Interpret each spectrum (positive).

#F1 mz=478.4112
- large [>50%]: 89.060 / 171.138 [C10H19O2+] / 363.311 [C20H43O5+ loss of C6H13NO]
- medium [15-50%]: 85.101 [C6H13+] / 87.044 [C4H7O2+] / 103.075 [C5H11O2+] / 111.117 [C8H15+] / 133.086 / 195.123 [C8H19O5+] / 243.232 [C15H31O2+]
- small [<15%]: 87.081 [C5H11O+] / 99.117 [C7H15+] / 107.070 [C4H11O3+] / 151.097 [C6H15O4+] / 153.128 [C10H17O+] / 159.138 [C9H19O2+] / 177.112 / 185.190 [C12H25O+] / 199.169 [C12H23O2+] / 229.216 [C14H29O2+] / 257.247 [C16H33O2+] / 478.407 [C26H56NO6+ precursor]
Annotation: Ion C26H56NO6+, likely [M+NH4]+ of C26H52O6; structure open. Elutes at 686 s.

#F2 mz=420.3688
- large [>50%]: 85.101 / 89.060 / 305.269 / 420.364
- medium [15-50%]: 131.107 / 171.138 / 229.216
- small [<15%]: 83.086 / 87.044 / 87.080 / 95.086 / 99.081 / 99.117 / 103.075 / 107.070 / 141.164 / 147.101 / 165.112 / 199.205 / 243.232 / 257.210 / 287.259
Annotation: Candidate ion formulas, none certain: C23H50NO5+ 0.73. Under C23H50NO5+: main product ions: 305.269 C17H37O4+, 287.259 C17H35O3+, 243.232 C15H31O2+, 229.216 C14H29O2+, 199.205 C13H27O+, 171.138 C10H19O2+, 165.112 C7H17O4+, 147.101 C7H15O3+, 141.164 C10H21+, 131.107 C7H15O2+, 107.070 C4H11O3+, 103.075 C5H11O2+, 99.117 C7H15+, 99.081 C6H11O+, 95.086 C7H11+, 87.080 C5H11O+, 87.044 C4H7O2+, 85.101 C6H13+, 83.086 C6H11+. Elutes at 679 s.

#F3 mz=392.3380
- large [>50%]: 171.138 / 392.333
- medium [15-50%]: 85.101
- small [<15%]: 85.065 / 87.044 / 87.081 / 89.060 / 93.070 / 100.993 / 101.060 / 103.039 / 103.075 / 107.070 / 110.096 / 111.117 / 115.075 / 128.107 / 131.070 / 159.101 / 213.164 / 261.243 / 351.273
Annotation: Candidate ion formulas, none certain: C21H46NO5+ 0.83. Under C21H46NO5+: main product ions: 213.164 C16H21+, 171.138 C10H19O2+, 159.101 C8H15O3+, 115.075 C6H11O2+, 111.117 C8H15+, 103.039 C4H7O3+, 101.060 C5H9O2+, 87.044 C4H7O2+, 85.101 C6H13+. Elutes at 689 s.

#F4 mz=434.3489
- large [>50%]: 85.101 [C6H13+]
- medium [15-50%]: 103.075 [C5H11O2+] / 111.117 [C8H15+] / 199.205 [C13H27O+] / 201.148 [C11H21O3+] / 257.248 [C16H33O2+ loss of C7H15NO4] / 319.284 [C18H39O4+ loss of C5H9NO2]
- small [<15%]: 81.070 [C6H9+] / 83.086 [C6H11+] / 87.044 [C4H7O2+] / 89.060 / 95.086 [C7H11+] / 97.065 [C6H9O+] / 99.081 [C6H11O+] / 99.117 [C7H15+] / 117.091 [C6H13O2+] / 141.164 [C10H21+] / 161.117 [C8H17O3+] / 172.134 [C9H18NO2+] / 172.169 [C10H22NO+] / 199.170 [C12H23O2+] / 243.232 [C15H31O2+ loss of C8H17NO4]
Annotation: Best ion formula, uncertain: C23H48NO6+. Elutes at 692 s.

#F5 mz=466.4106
- large [>50%]: 85.101 [C6H13+] / 89.060 / 117.055 [C5H9O3+]
- medium [15-50%]: 103.075 [C5H11O2+] / 133.086 / 257.248 / 267.144 / 271.264 / 435.368 [C24H51O6+ loss of CH5N]
- small [<15%]: 83.086 [C6H11+] / 87.044 [C4H7O2+] / 87.081 [C5H11O+] / 97.101 [C7H13+] / 99.117 [C7H15+] / 111.117 [C8H15+] / 131.071 [C6H11O3+] / 131.107 [C7H15O2+] / 169.195 [C12H25+] / 213.221 [C14H29O+] / 301.274 / 315.289 / 466.410 [C25H56NO6+ precursor]
Annotation: Ion C25H56NO6+, likely [M+NH4]+ of C25H52O6; structure open. This scan alone may not settle the call. Elutes at 677 s.
Ranked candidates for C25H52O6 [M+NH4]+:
  CCCCCCCCCCCCOCCOCCOCC(C)OCC(C)OCC(C)O (in silico) 0.09
  CCCCCCCCCCCCOCC(C)OCC(C)OCC(C)OCCOCCO 0.05
  not listed 0.86

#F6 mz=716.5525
- large [>50%]: 89.060 [C4H9O2+]
- medium [15-50%]: 85.101 [C6H13+] / 133.086 [C6H13O3+] / 177.112 [C8H17O4+]
- small [<15%]: 83.086 [C6H11+] / 87.044 [C4H7O2+] / 97.101 / 99.117 / 111.117 / 117.091 [C6H13O2+] / 131.070 / 141.164 / 161.118 / 221.138 / 285.279 [C18H37O2+] / 329.305 [C20H41O3+] / 699.524 / 716.553 [C36H78NO12+ precursor]
Annotation: Tentatively CCCCCCCCCCCCCCOCCOCCOCCOCCOCCOCCOCCOCCOCCOCCOCCO or a related isomer (C36H74O12, [M+NH4]+). Likely class: Organooxygen compounds. Elutes at 678 s.
Ranked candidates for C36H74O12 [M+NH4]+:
  CCCCCCCCCCCCCCOCCOCCOCCOCCOCCOCCOCCOCCOCCOCCOCCO 0.69
  not listed 0.31

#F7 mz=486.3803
- large [>50%]: 85.101 [C6H13+] / 89.060 / 103.075 [C5H11O2+] / 117.091 [C6H13O2+] / 253.180 [C15H25O3+]
- medium [15-50%]: 87.044 [C4H7O2+] / 91.054 [C7H7+] / 95.086 [C7H11+] / 101.060 [C5H9O2+] / 106.949 / 131.106 [C7H15O2+] / 133.086 / 141.164 [C10H21+] / 151.075 [C9H11O2+] / 185.190 [C12H25O+] / 287.258 [C17H35O3+ loss of C10H17NO3]
- small [<15%]: 81.070 [C6H9+] / 109.101 [C8H13+] / 147.101 [C7H15O3+] / 165.091 [C10H13O2+] / 171.138 [C10H19O2+] / 229.217 [C14H29O2+]
Annotation: Best ion formula, uncertain: C27H52NO6+. Elutes at 687 s.

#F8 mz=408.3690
- large [>50%]: 85.101 [C6H13+]
- medium [15-50%]: 89.060 / 195.123 [C8H19O5+] / 391.342 [C22H47O5+ loss of NH3]
- small [<15%]: 83.086 / 87.081 [C5H11O+] / 97.101 [C7H13+] / 99.117 [C7H15+] / 103.075 [C5H11O2+] / 107.070 [C4H11O3+] / 111.117 [C8H15+] / 113.133 [C8H17+] / 117.091 [C6H13O2+] / 133.086 / 147.102 [C7H15O3+] / 165.112 / 169.195 [C12H25+] / 227.237 / 257.248 / 271.263 / 285.279 / 408.363
Annotation: Tentatively 2-[2-[2-(2-tetradecoxyethoxy)ethoxy]ethoxy]ethanol, CCCCCCCCCCCCCCOCCOCCOCCOCCO or a related isomer (C22H46O5, [M+NH4]+). Elutes at 681 s.
Ranked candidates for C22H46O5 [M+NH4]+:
  CCCCCCCCCCOCC(C)OCC(C)OCC(C)OCC(C)O 0.25
  2-[2-[2-(2-tetradecoxyethoxy)ethoxy]ethoxy]ethanol, CCCCCCCCCCCCCCOCCOCCOCCOCCO 0.14
  1-[2-[2-[2-(2-butoxyethoxy)ethoxy]ethoxy]ethoxy]decane, CCCCCCCCCCOCCOCCOCCOCCOCCCC 0.10
  not listed 0.51

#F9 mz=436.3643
- large [>50%]: 87.044 [C4H7O2+]
- medium [15-50%]: 85.101 [C6H13+] / 89.060 / 171.138 [C10H19O2+]
- small [<15%]: 83.086 / 87.081 [C5H11O+] / 97.065 / 99.117 / 101.060 [C5H9O2+] / 103.039 [C4H7O3+] / 103.075 [C5H11O2+] / 111.117 [C8H15+] / 115.075 [C6H11O2+] / 117.091 / 131.107 [C7H15O2+] / 133.086 / 151.096 / 154.123 [C9H16NO+] / 159.102 [C8H15O3+] / 172.133 [C9H18NO2+] / 229.216 [C14H29O2+] / 305.270 [C17H37O4+ loss of C6H13NO2]
Annotation: Ion C23H50NO6+, likely [M+NH4]+ of C23H46O6; structure open. Elutes at 685 s.

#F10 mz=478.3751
- large [>50%]: 89.060 / 171.138 [C10H19O2+] / 363.311 [C20H43O5+ loss of C5H9NO2]
- medium [15-50%]: 85.101 [C6H13+] / 87.044 [C4H7O2+] / 103.075 [C5H11O2+] / 111.117 [C8H15+] / 133.086 / 195.123 [C8H19O5+] / 243.232 [C15H31O2+]
- small [<15%]: 83.086 [C6H11+] / 87.081 [C5H11O+] / 99.081 [C6H11O+] / 99.117 [C7H15+] / 107.070 [C4H11O3+] / 131.107 [C7H15O2+] / 153.127 [C10H17O+] / 159.138 [C9H19O2+] / 177.112 / 199.169 [C12H23O2+] / 229.216 [C14H29O2+] / 257.247 [C16H33O2+]
Annotation: Ion C25H52NO7+, likely [M+NH4]+ of C25H48O7; structure open. Elutes at 686 s.

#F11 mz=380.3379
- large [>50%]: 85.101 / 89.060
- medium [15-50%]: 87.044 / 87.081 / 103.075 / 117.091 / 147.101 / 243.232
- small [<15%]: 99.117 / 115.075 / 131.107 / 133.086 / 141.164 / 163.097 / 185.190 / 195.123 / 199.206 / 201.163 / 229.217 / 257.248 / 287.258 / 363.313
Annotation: By mass alone: 141.164 C10H21+, 133.086 C6H13O3+, 131.107 C7H15O2+, 117.091 C6H13O2+, 115.075 C6H11O2+, 103.075 C5H11O2+, 99.117 C7H15+, 89.060 C4H9O2+, 87.081 C5H11O+, 87.044 C4H7O2+, 85.101 C6H13+. Often a marker: 89.060 (polyethylene glycol unit); isomers are possible. Elutes at 681 s.

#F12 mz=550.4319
- large [>50%]: 229.144 [C12H21O4+]
- medium [15-50%]: 85.101 [C6H13+] / 89.060
- small [<15%]: 81.070 / 83.086 [C6H11+] / 85.065 / 87.044 / 87.081 / 93.070 / 97.101 [C7H13+] / 107.086 / 125.096 [C8H13O+] / 131.107 / 135.081 / 141.091 / 141.164 / 153.091 [C9H13O2+] / 185.190 / 203.128 / 229.217 / 243.159 [C13H23O4+] / 243.233
Annotation: Best ion formula, uncertain: C29H60NO8+. This ion alone may not settle the call. Elutes at 689 s.

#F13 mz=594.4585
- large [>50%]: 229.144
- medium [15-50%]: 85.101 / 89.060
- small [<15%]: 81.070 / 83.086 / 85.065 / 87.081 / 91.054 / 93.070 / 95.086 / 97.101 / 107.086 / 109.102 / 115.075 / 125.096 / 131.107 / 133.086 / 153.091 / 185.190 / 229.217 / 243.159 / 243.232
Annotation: Candidate ion formulas, none certain: C31H64NO9+ 0.68. The first would be C31H60O9 as [M+NH4]+. Under C31H64NO9+: assigned ions: 243.232 C15H31O2+, 243.159 C13H23O4+, 229.217 C14H29O2+, 229.144 C12H21O4+, 185.190 C12H25O+, 153.091 C9H13O2+, 131.107 C7H15O2+, 125.096 C8H13O+, 115.075 C6H11O2+, 109.102 C8H13+, 107.086 C8H11+, 97.101 C7H13+, 95.086 C7H11+, 93.070 C7H9+, 91.054 C7H7+, 87.081 C5H11O+, 85.101 C6H13+, 85.065 C5H9O+, 83.086 C6H11+, 81.070 C6H9+. Elutes at 687 s.

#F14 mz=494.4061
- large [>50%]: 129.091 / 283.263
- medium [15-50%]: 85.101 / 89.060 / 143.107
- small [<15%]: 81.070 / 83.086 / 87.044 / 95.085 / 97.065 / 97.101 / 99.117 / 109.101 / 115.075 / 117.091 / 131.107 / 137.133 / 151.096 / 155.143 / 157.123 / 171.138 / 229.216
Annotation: By mass alone: 171.138 C10H19O2+, 157.123 C9H17O2+, 143.107 C8H15O2+, 129.091 C7H13O2+, 97.065 C6H9O+, 95.085 C7H11+, 89.060 C4H9O2+, 87.044 C4H7O2+, 85.101 C6H13+, 83.086 C6H11+, 81.070 C6H9+. Often a marker: 89.060 (polyethylene glycol unit); isomers are possible. Candidate ion formulas, none certain: C26H56NO7+ 0.49. Elutes at 687 s.

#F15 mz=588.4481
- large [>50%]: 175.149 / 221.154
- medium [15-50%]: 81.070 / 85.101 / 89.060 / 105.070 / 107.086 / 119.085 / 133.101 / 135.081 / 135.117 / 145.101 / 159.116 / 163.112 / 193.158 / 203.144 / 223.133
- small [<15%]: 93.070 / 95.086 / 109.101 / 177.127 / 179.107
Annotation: Candidate ion formulas, none certain: C32H62NO8+ 0.82. The first would be C32H58O8 as [M+NH4]+. Under C32H62NO8+: peaks explained: 223.133 C13H19O3+, 221.154 C14H21O2+, 203.144 C14H19O+, 193.158 C13H21O+, 179.107 C11H15O2+, 177.127 C12H17O+, 175.149 C13H19+, 163.112 C11H15O+, 159.116 C12H15+, 145.101 C11H13+, 135.117 C10H15+, 135.081 C9H11O+, 133.101 C10H13+, 119.085 C9H11+, 109.101 C8H13+, 107.086 C8H11+, 105.070 C8H9+, 95.086 C7H11+, 93.070 C7H9+, 85.101 C6H13+, 81.070 C6H9+. Elutes at 690 s.

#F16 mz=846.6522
- large [>50%]: 115.112 [C7H15O+] / 173.154 [C10H21O2+]
- medium [15-50%]: 117.091 [C6H13O2+]
- small [<15%]: 81.070 / 97.101 [C7H13+] / 99.080 / 101.096 [C6H13O+] / 115.076 [C6H11O2+] / 159.137 / 175.133 [C9H19O3+] / 231.195 [C13H27O3+] / 233.174 / 447.349 / 578.383
Annotation: Ion C43H92NO14+, likely [M+NH4]+ of C43H88O14; structure open. Likely class: Organooxygen compounds. Elutes at 689 s.
Ranked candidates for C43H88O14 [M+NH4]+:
  CCCCOCC(C)OCC(C)OCC(C)OCC(C)OCC(C)OCC(C)OCC(C)OCC(C)OCC(C)OCC(C)OCC(C)OCC(C)OCC(C)O (in silico) 0.17
  CCCCOC(C)COC(C)COC(C)COC(C)COC(C)COC(C)COC(C)COC(C)COC(C)COC(C)COC(C)COC(C)COC(C)CO 0.09
  not listed 0.74

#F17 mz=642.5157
- large [>50%]: 89.060 [C4H9O2+]
- medium [15-50%]: 85.101 [C6H13+] / 117.091 [C6H13O2+] / 133.086 [C6H13O3+] / 257.248 [C16H33O2+]
- small [<15%]: 83.086 [C6H11+] / 87.044 [C4H7O2+] / 87.081 / 97.101 [C7H13+] / 99.117 [C7H15+] / 103.075 / 107.086 / 111.117 [C8H15+] / 113.132 / 131.107 [C7H15O2+] / 161.118 [C8H17O3+] / 169.195 / 175.133 [C9H19O3+] / 177.112 [C8H17O4+] / 213.221 / 221.138 / 301.274 [C18H37O3+]
Annotation: Ion C33H72NO10+, likely [M+NH4]+ of C33H68O10; structure open. Likely class: Organooxygen compounds. Elutes at 678 s.
Ranked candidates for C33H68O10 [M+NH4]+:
  CCCCCCCCCCCCOCCOCCOCCOCCOCCOCCOCCOCCOCCOC(C)C 0.17
  not listed 0.83

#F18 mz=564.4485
- large [>50%]: 85.101 [C6H13+] / 89.060 / 155.107 [C9H15O2+] / 199.133 [C11H19O3+]
- medium [15-50%]: 81.070 [C6H9+] / 83.086 [C6H11+] / 93.070 [C7H9+] / 95.086 [C7H11+] / 97.065 [C6H9O+] / 107.086 [C8H11+] / 109.101 [C8H13+] / 111.081 [C7H11O+] / 115.075 [C6H11O2+] / 117.091 [C6H13O2+] / 131.107 [C7H15O2+] / 133.086 / 133.101 [C10H13+] / 137.096 [C9H13O+] / 141.091 [C8H13O2+] / 213.148 [C12H21O3+] / 229.216 [C14H29O2+] / 393.321 [C21H45O6+ loss of C9H17NO2]
Annotation: Best ion formula, uncertain: C30H62NO8+. The call may need more than this one scan. Elutes at 688 s.
Ranked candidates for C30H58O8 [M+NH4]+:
  bis(2,3-dihydroxypropyl) tetracosanedioate, O=C(CCCCCCCCCCCCCCCCCCCCCCC(=O)OCC(O)CO)OCC(O)CO 0.22
  not listed 0.78

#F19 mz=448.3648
- large [>50%]: 166.123 [C10H16NO+] / 215.128 [C11H19O4+]
- medium [15-50%]: 81.070 [C6H9+] / 83.086 [C6H11+] / 85.065 [C5H9O+] / 85.101 [C6H13+] / 89.060 / 93.070 [C7H9+] / 95.085 [C7H11+] / 107.086 [C8H11+] / 109.101 [C8H13+] / 111.080 [C7H11O+] / 115.075 [C6H11O2+] / 135.080 [C9H11O+] / 139.076 [C8H11O2+] / 141.091 [C8H13O2+] / 147.102 [C7H15O3+] / 149.096 [C10H13O+] / 151.097 [C6H15O4+] / 153.091 [C9H13O2+] / 171.138 [C10H19O2+] / 319.284 [C18H39O4+ loss of C6H11NO2]
Annotation: The ion is C24H50NO6+. This scan alone may not settle the call. Elutes at 688 s.

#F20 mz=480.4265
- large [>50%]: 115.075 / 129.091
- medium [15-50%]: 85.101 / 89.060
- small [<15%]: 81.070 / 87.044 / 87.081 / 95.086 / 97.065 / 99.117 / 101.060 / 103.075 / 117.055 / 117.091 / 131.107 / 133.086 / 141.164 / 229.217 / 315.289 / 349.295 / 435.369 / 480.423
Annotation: By mass alone: 133.086 C6H13O3+, 131.107 C7H15O2+, 129.091 C7H13O2+, 115.075 C6H11O2+, 101.060 C5H9O2+, 97.065 C6H9O+, 89.060 C4H9O2+, 87.044 C4H7O2+, 85.101 C6H13+. Often a marker: 89.060 (polyethylene glycol unit); isomers are possible. Elutes at 677 s.

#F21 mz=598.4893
- large [>50%]: 85.101 [C6H13+] / 89.060
- medium [15-50%]: 117.091 [C6H13O2+] / 133.086 / 257.248 [C16H33O2+] / 301.274 [C18H37O3+]
- small [<15%]: 83.086 [C6H11+] / 87.044 [C4H7O2+] / 87.081 [C5H11O+] / 91.058 / 97.101 [C7H13+] / 99.117 [C7H15+] / 103.075 [C5H11O2+] / 111.117 [C8H15+] / 113.133 [C8H17+] / 131.107 [C7H15O2+] / 167.056 / 169.196 [C12H25+] / 175.133 [C9H19O3+] / 177.112 / 213.222 [C14H29O+] / 221.138
Annotation: Ion C31H68NO9+, likely [M+NH4]+ of C31H64O9; structure open. Likely class: Organooxygen compounds. Elutes at 679 s.
Ranked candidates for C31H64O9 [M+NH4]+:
  CCCCCCCCCCCCOCCOCCOCCOCCOCCOCCOCCOCCOC(C)C 0.09
  CCCCCCCCCCCCOCC(C)OCC(C)OCC(C)OCCOCCOCCOCCOCCO 0.04
  not listed 0.87

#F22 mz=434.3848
- large [>50%]: 89.060 / 151.097 [C6H15O4+] / 319.284 [C18H39O4+ loss of C6H13NO]
- medium [15-50%]: 85.101 [C6H13+] / 87.044 [C4H7O2+] / 133.086
- small [<15%]: 97.101 [C7H13+] / 99.081 [C6H11O+] / 99.117 / 107.070 [C4H11O3+] / 111.117 [C8H15+] / 113.133 / 140.107 / 169.195 / 171.138 / 172.133 [C9H18NO2+] / 213.221 / 257.248 [C16H33O2+ loss of C8H19NO3] / 301.274 [C18H37O3+ loss of C6H15NO2] / 434.380 [C24H52NO5+ precursor]
Annotation: Ion C24H52NO5+, likely [M+NH4]+ of C24H48O5; structure open. Elutes at 689 s.

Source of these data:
Source given for the study: environmental samples
MS platform: Q Exactive
Study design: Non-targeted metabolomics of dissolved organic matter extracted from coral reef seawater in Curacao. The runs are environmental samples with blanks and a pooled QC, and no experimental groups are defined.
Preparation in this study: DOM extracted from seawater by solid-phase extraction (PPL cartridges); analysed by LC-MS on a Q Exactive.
Sample metadata: setting: coral reef; extract: solid-phase extraction (PPL); method: Q Exactive LC-MS; material: coral reef seawater dissolved organic matter
Project: DOM - Curacao Coral Reef
